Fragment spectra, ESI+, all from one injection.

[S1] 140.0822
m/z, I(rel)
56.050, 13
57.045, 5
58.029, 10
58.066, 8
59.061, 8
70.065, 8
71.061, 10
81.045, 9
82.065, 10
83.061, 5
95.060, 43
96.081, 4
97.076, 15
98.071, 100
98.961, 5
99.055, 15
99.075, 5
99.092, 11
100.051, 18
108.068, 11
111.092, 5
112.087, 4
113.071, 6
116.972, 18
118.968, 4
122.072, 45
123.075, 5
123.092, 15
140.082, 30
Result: Likely formula C6H9N3O ([M+H]+, ion C6H10N3O+). Estimated probability 0.84. It comes off at 485 s.
Peak formulas, by exact mass: 56.050 C3H6N+ (loss of C3H4N2O); 57.045 C2H5N2+ (loss of C4H5NO); 58.029 C2H4NO+ (loss of C4H6N2); 58.066 C3H8N+ (loss of C3H2N2O); 59.061 C2H7N2+ (loss of C4H3NO); 70.065 C4H8N+ (loss of C2H2N2O); 71.061 C3H7N2+ (loss of C3H3NO); 81.045 C4H5N2+ (loss of C2H5NO); 82.065 C5H8N+ (loss of CH2N2O); 83.061 C4H7N2+ (loss of C2H3NO); 95.060 C5H7N2+ (loss of CH3NO); 97.076 C5H9N2+ (loss of HNCO); 98.071 C4H8N3+ (loss of C2H2O); 99.055 C4H7N2O+ (loss of C2H3N); 100.051 C3H6N3O+ (loss of C3H4); 112.087 C5H10N3+ (loss of CO); 113.071 C5H9N2O+ (loss of HCN); 122.072 C6H8N3+ (loss of H2O); 140.082 C6H10N3O+ (precursor)

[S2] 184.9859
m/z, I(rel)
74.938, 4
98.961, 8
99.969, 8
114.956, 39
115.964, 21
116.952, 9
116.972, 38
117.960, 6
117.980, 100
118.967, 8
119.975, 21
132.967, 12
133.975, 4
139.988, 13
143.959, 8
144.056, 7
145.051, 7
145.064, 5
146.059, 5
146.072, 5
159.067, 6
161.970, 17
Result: Likely inorganic or metal-containing ion. Estimated probability 0.80. It comes off at 485 s.

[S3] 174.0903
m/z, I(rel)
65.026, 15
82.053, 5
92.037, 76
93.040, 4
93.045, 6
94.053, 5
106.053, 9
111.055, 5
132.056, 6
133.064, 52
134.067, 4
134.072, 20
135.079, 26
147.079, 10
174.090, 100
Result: Mass differences fit HCN to 147.079. By mass alone: 134.072 C7H8N3+, 132.056 C7H6N3+. It comes off at 487 s.

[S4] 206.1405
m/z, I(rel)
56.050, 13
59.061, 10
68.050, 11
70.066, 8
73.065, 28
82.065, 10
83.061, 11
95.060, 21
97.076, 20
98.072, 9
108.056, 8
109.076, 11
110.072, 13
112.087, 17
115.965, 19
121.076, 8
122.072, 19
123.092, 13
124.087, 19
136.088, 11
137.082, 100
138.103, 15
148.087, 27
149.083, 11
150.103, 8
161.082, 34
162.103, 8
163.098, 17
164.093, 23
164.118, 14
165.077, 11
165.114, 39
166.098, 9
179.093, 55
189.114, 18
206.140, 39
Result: Ion formula probably C10H16N5+. Estimated probability 0.68. It comes off at 488 s.
Peak formulas, by exact mass: 56.050 C3H6N+; 59.061 C2H7N2+; 68.050 C4H6N+; 70.066 C4H8N+; 82.065 C5H8N+; 83.061 C4H7N2+; 95.060 C5H7N2+; 97.076 C5H9N2+; 98.072 C4H8N3+; 108.056 C5H6N3+ (loss of C5H10N2); 109.076 C6H9N2+ (loss of C4H7N3); 110.072 C5H8N3+ (loss of C5H8N2); 112.087 C5H10N3+ (loss of C5H6N2); 121.076 C7H9N2+ (loss of C3H7N3); 122.072 C6H8N3+ (loss of C4H8N2); 123.092 C7H11N2+ (loss of C3H5N3); 124.087 C6H10N3+ (loss of C4H6N2); 136.088 C7H10N3+ (loss of C3H6N2); 137.082 C6H9N4+ (loss of C4H7N); 138.103 C7H12N3+ (loss of C3H4N2); 148.087 C8H10N3+ (loss of C2H6N2); 149.083 C7H9N4+ (loss of C3H7N); 150.103 C8H12N3+ (loss of C2H4N2); 161.082 C8H9N4+ (loss of C2H7N); 162.103 C9H12N3+ (loss of CH4N2); 163.098 C8H11N4+ (loss of C2H5N); 164.093 C7H10N5+ (loss of C3H6); 164.118 C9H14N3+ (loss of CH2N2); 165.114 C8H13N4+ (loss of C2H3N); 189.114 C10H13N4+ (loss of NH3); 206.140 C10H16N5+ (precursor)

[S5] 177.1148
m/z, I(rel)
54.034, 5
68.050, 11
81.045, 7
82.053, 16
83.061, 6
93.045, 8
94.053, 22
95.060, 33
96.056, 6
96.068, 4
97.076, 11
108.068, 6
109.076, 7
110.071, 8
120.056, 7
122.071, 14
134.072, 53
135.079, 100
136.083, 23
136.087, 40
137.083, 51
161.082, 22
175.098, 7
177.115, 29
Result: By mass alone: 161.082 C8H9N4+, 137.083 C6H9N4+, 136.087 C7H10N3+, 134.072 C7H8N3+, 122.071 C6H8N3+, 120.056 C6H6N3+, 110.071 C5H8N3+, 109.076 C6H9N2+, 97.076 C5H9N2+, 96.056 C4H6N3+, 95.060 C5H7N2+, 93.045 C5H5N2+, 83.061 C4H7N2+, 81.045 C4H5N2+, 68.050 C4H6N+, 54.034 C3H4N+. It comes off at 488 s.

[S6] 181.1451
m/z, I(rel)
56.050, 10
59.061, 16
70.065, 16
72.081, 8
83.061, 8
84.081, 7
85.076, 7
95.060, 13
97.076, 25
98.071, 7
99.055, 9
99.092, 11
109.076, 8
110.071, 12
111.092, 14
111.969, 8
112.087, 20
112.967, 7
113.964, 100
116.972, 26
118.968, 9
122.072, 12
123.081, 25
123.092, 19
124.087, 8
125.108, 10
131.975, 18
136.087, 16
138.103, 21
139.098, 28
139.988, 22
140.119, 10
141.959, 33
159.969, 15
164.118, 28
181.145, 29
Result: The ion is C9H17N4+. Another ion of the same compound would help confirm this. Estimated probability 0.93. It comes off at 491 s.
Peak formulas, by exact mass: 56.050 C3H6N+; 59.061 C2H7N2+; 70.065 C4H8N+; 72.081 C4H10N+; 83.061 C4H7N2+ (loss of C5H10N2); 84.081 C5H10N+ (loss of C4H7N3); 85.076 C4H9N2+ (loss of C5H8N2); 95.060 C5H7N2+ (loss of C4H10N2); 97.076 C5H9N2+ (loss of C4H8N2); 98.071 C4H8N3+ (loss of C5H9N); 99.092 C5H11N2+ (loss of C4H6N2); 109.076 C6H9N2+ (loss of C3H8N2); 110.071 C5H8N3+ (loss of C4H9N); 111.092 C6H11N2+ (loss of C3H6N2); 112.087 C5H10N3+ (loss of C4H7N); 122.072 C6H8N3+ (loss of C3H9N); 123.092 C7H11N2+ (loss of C2H6N2); 124.087 C6H10N3+ (loss of C3H7N); 125.108 C7H13N2+ (loss of C2H4N2); 136.087 C7H10N3+ (loss of C2H7N); 138.103 C7H12N3+ (loss of C2H5N); 139.098 C6H11N4+ (loss of C3H6); 140.119 C7H14N3+ (loss of C2H3N); 164.118 C9H14N3+ (loss of NH3); 181.145 C9H17N4+ (precursor)

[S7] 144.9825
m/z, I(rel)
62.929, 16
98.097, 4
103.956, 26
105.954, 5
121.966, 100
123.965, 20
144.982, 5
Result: Likely inorganic or metal-containing ion. Estimated probability 0.80. It comes off at 492 s.

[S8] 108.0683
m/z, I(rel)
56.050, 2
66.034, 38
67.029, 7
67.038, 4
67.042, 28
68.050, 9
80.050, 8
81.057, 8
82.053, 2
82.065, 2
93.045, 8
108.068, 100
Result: Mass differences fit HCN to 81.057. By mass alone: 93.045 C5H5N2+, 80.050 C5H6N+, 68.050 C4H6N+, 67.029 C3H3N2+, 66.034 C4H4N+. It comes off at 492 s.

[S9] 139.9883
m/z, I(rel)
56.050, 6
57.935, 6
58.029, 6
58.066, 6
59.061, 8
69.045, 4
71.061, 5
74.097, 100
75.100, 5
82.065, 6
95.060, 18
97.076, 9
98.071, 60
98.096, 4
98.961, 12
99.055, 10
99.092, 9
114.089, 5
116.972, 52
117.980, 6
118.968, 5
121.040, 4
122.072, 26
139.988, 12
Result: Likely inorganic or metal-containing ion. This scan alone may not settle the call. Estimated probability 0.78. It comes off at 494 s.

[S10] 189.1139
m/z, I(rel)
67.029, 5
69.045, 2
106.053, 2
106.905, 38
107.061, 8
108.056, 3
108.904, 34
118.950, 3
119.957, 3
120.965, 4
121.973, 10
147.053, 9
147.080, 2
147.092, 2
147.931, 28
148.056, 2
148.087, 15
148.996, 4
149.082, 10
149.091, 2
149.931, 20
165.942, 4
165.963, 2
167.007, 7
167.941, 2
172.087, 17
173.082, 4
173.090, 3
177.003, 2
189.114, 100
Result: The ion is C10H13N4+. This scan alone may not settle the call. It comes off at 495 s.

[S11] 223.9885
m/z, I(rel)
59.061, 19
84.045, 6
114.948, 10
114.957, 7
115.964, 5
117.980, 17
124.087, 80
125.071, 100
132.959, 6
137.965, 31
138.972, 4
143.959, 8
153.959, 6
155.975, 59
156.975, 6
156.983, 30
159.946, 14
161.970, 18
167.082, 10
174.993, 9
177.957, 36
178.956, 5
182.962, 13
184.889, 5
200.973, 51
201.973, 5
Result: Likely inorganic or metal-containing ion. Estimated probability 0.80. It comes off at 495 s.

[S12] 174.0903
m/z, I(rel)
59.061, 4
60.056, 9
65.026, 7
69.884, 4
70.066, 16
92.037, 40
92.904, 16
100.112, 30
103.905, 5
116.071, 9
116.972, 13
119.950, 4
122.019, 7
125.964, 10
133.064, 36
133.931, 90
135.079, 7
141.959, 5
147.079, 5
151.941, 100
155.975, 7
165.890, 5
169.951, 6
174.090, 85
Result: By mass alone: 100.112 C6H14N+, 70.066 C4H8N+. Possible markers: 70.066 (proline immonium). It comes off at 499 s.

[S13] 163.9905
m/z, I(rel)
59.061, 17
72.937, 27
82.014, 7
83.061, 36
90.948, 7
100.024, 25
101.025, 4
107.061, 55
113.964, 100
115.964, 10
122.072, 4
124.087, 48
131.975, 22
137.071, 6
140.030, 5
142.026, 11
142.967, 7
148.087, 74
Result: Reads as iron adduct ion (FeC5H6N3+). This scan alone may not settle the call. Estimated probability 0.78. It comes off at 503 s.

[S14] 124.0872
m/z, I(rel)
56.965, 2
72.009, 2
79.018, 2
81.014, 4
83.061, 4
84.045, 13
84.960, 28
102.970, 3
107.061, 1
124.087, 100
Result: The ion is C6H10N3+. This scan alone may not settle the call. It comes off at 504 s.

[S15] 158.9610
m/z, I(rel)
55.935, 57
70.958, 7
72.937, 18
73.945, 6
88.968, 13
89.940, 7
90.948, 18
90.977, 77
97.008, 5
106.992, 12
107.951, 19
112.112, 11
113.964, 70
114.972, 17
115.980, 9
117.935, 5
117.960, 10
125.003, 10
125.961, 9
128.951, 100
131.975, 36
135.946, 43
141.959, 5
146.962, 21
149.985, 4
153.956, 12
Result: Likely inorganic or metal-containing ion. Estimated probability 0.80. It comes off at 505 s.

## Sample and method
Organism: Homo sapiens
Mass spectrometer: Q Exactive
Study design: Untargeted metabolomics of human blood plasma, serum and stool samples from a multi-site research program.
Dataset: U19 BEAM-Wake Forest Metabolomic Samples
